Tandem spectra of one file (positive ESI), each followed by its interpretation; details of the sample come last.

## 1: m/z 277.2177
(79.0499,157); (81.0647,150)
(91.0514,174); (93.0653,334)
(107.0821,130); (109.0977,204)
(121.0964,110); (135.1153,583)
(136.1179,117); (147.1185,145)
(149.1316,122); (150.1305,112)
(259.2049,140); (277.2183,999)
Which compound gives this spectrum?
Precursor loses H2O to 259.2049. Eluted at 6.9 min.

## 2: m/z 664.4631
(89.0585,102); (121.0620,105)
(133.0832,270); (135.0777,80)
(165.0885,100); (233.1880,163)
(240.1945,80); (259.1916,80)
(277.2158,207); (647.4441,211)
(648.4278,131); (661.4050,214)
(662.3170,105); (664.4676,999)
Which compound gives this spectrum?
Ion formula probably C34H66NO11+. A better scan would help confirm this. Eluted at 7.4 min.

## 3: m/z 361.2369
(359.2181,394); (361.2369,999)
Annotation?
Ion formula probably C20H34NaO4+. A better scan would help confirm this. Eluted at 7.2 min.

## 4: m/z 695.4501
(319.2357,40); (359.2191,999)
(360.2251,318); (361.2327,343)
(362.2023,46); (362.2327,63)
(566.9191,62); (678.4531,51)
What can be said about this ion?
Ion formula probably C40H64NaO8+. Eluted at 7.2 min.

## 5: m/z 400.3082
(89.0553,93); (121.0624,166)
(133.0856,103); (165.0901,163) C10H13O2+
(233.1895,74); (271.1554,999) C14H23O5+
(272.1587,152); (277.2192,55)
(383.2813,395) C22H39O5+ (loss of NH3); (384.2888,65)
(400.3097,91)
Annotation?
[M+NH4]+ of C22H38O5; best candidate, uncertain: Triton X-45(n=4), CC(C)(C)CC(C)(C)c1ccc(OCCOCCOCCOCCO)cc1. Class: Benzene and substituted derivatives. Eluted at 7.5 min.
Structure candidates for C22H38O5 [M+NH4]+, most likely first: Triton X-45(n=4), CC(C)(C)CC(C)(C)c1ccc(OCCOCCOCCOCCO)cc1, p=0.68; CCCCCC(C)(C)c1ccc(OCCOCCOCCOCCO)cc1, p=0.03; other, p=0.29

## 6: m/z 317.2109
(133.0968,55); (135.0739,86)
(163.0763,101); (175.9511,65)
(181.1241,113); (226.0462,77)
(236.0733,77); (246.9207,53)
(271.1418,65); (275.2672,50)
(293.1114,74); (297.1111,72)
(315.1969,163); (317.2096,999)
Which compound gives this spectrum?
Ion formula probably C20H29O3+. A better scan would help confirm this. Eluted at 6.8 min.

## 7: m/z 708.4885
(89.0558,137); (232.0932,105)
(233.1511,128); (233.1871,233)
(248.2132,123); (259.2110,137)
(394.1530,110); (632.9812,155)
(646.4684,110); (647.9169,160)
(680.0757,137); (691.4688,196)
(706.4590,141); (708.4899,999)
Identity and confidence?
Ion formula probably C36H70NO12+. This spectrum alone may not be enough to confirm it. Eluted at 7.1 min.

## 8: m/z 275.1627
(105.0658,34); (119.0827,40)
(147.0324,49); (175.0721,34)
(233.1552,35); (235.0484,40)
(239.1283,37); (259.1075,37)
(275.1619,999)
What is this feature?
Ion formula probably C15H24NaO3+. Another ion of the same compound would help confirm this. Eluted at 7.1 min.

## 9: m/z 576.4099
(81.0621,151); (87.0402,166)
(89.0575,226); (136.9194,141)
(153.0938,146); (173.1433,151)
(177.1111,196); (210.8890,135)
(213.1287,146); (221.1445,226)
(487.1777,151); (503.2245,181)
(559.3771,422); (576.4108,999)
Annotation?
Ion formula probably C30H58NO9+. Some main peaks are unassigned, so the spectrum may be mixed. Eluted at 6.9 min.

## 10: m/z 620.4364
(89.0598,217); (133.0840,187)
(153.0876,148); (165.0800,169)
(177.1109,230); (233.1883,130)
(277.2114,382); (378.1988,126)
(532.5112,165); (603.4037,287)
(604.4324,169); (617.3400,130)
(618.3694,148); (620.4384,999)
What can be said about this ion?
Ion formula probably C32H62NO10+. Eluted at 7.2 min.

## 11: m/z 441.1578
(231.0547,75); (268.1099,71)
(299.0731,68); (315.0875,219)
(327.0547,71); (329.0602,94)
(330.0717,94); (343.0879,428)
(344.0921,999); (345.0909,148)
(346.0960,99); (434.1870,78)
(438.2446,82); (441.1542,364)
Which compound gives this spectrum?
Formula candidates: C22H25N4O4S+ 0.09. Eluted at 6.6 min.

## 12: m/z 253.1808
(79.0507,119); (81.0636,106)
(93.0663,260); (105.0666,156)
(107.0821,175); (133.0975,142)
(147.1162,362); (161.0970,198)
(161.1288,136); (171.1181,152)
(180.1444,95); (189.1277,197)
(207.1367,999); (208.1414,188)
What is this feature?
Ion formula C15H25O3+; adduct and structure open. A better scan would help confirm this. Eluted at 7.1 min.

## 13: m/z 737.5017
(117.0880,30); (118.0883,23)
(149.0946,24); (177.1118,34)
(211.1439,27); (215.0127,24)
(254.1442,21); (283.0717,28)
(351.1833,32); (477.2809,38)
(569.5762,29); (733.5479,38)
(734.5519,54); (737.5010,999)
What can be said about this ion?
Ion formula probably C36H74NaO13+. Another ion of the same compound would help confirm this. Eluted at 6.8 min.

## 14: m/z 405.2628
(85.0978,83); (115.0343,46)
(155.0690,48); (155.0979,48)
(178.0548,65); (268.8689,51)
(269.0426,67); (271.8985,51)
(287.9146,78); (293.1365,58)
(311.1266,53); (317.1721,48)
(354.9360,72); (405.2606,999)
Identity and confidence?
Ion formula probably C22H38NaO5+. Another ion of the same compound would help confirm this. Eluted at 7.4 min.

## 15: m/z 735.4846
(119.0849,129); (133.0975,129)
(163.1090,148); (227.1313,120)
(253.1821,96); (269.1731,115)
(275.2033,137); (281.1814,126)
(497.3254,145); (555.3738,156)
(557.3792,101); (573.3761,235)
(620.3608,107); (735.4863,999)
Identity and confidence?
Ion formula probably C38H71O13+. Another ion of the same compound would help confirm this. Eluted at 7.1 min.

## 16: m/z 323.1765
(103.0513,81) C3H7N2O2+; (149.0112,134)
(161.1311,999) C12H17+; (162.1379,128)
(177.1617,75); (203.0206,75)
(206.9816,72); (236.0321,75)
(267.1112,200) C16H15N2O2+ (loss of C4H8); (268.1152,116)
(297.1299,110); (321.2085,72)
(321.2521,89); (323.1743,531) C20H23N2O2+ (precursor)
Identity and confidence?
C20H23N2O2+; most likely C20H22N2O2 as [M+H]+. No structure assigned. A better scan would help confirm this. Eluted at 6.7 min.

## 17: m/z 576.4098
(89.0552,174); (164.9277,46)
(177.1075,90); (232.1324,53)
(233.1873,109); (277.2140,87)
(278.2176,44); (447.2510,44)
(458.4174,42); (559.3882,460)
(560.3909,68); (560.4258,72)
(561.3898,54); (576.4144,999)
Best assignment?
Ion formula probably C30H58NO9+. A better scan would help confirm this. Eluted at 7.4 min.

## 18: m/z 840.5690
(87.0393,21); (89.0558,111)
(121.0625,39); (131.0653,25)
(133.0835,143); (135.0791,19) C9H11O+
(177.1135,21); (221.1409,19)
(233.1903,178) C16H25O+; (234.1944,23)
(277.2166,125) C18H29O2+; (823.5401,99) C42H79O15+ (loss of NH3)
(824.5452,40); (840.5701,999) C42H82NO15+ (precursor)
Identity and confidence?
Ion formula probably C42H82NO15+. Eluted at 7.5 min.
Structure candidates for C42H78O15 [M+NH4]+, most likely first: Triton X-100.14, CC(C)(C)CC(C)(C)c1ccc(OCCOCCOCCOCCOCCOCCOCCOCCOCCOCCOCCOCCOCCOCCO)cc1, p=0.30; CCCCCCCCc1ccc(OCCOCCOCCOCCOCCOCCOCCOCCOCCOCCOCCOCCOCCOCCO)cc1, p=0.15; other, p=0.55

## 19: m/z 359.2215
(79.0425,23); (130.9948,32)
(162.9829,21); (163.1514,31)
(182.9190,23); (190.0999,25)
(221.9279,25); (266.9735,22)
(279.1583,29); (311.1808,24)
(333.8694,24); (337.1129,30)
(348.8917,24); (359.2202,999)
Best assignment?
Ion formula probably C20H32NaO4+. A better scan would help confirm this. Eluted at 7.2 min.

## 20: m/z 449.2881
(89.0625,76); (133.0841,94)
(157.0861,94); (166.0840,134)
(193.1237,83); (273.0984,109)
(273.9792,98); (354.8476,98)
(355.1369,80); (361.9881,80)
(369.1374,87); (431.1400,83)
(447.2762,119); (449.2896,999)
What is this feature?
Ion formula probably C24H42NaO6+. Another ion of the same compound would help confirm this. Eluted at 7.3 min.

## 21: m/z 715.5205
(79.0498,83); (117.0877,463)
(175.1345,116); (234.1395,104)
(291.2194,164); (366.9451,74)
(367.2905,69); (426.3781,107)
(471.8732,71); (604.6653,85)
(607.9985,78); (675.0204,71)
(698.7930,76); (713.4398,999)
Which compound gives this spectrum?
Ion formula probably C36H75O13+. A better scan would help confirm this. Some main peaks are unassigned, so the spectrum may be mixed. Eluted at 6.8 min.

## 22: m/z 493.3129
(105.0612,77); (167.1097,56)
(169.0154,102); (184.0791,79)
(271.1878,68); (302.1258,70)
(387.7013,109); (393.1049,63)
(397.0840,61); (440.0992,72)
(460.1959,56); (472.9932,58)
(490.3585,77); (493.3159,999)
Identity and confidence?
Ion formula C26H46NaO7+; adduct and structure open. Another ion of the same compound would help confirm this. Eluted at 7.3 min.

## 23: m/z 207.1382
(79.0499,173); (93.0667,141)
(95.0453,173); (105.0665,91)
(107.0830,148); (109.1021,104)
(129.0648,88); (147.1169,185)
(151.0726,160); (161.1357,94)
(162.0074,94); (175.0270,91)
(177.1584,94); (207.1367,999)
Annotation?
Ion formula C13H19O2+; adduct and structure open. Eluted at 7.1 min.

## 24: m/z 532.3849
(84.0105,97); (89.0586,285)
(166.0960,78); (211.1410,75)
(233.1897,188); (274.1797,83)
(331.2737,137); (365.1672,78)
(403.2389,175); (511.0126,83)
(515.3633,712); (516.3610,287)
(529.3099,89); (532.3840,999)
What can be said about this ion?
Ion formula C28H54NO8+; adduct and structure open. A better scan would help confirm this. Eluted at 7.3 min.

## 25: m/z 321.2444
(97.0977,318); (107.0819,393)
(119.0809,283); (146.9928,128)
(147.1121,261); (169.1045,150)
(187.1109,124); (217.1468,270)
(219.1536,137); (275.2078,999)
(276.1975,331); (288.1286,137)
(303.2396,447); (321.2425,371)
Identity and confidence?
Ion formula probably C20H33O3+. A better scan would help confirm this. Some main peaks are unassigned, so the spectrum may be mixed. Eluted at 7.2 min.

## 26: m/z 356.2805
(95.0469,43); (121.0632,167) C8H9O+
(133.0845,95); (165.0905,48) C10H13O2+
(209.1195,53); (217.1438,41) C11H21O4+
(220.9345,43); (227.1283,999) C12H19O4+
(228.1332,102); (238.1846,48)
(303.2399,96); (308.2888,43)
(339.2509,60) C20H35O4+ (loss of NH3); (356.2801,81) C20H38NO4+ (precursor)
What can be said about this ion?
Ion formula probably C20H38NO4+. Eluted at 7.5 min.

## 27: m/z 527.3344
(117.0896,143) C6H13O2+; (175.1365,65)
(233.1840,53); (268.0408,41)
(275.1614,999); (276.1685,111)
(386.8845,42); (485.2346,41)
Identity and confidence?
Ion formula C30H48NaO6+; adduct and structure open. A better scan would help confirm this. Eluted at 7.1 min.

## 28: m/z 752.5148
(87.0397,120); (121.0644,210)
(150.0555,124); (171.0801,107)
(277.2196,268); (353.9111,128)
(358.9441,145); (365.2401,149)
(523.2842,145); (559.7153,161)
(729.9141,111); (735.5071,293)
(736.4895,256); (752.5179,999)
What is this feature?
Ion formula probably C38H74NO13+. A better scan would help confirm this. Eluted at 7.3 min.

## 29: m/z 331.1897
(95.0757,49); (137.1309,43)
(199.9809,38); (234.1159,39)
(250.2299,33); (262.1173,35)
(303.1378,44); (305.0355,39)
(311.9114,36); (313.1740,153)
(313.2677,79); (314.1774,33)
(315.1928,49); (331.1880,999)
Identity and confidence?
Ion formula probably C20H27O4+. A better scan would help confirm this. Eluted at 6.9 min.

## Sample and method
Sample origin: Citrus sinensis
Mass spectrometer: maXis 4G
Study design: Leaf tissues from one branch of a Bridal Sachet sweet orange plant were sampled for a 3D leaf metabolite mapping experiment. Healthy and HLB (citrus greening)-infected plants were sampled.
Extract: ethanol (100%)
Material: leaf
Study: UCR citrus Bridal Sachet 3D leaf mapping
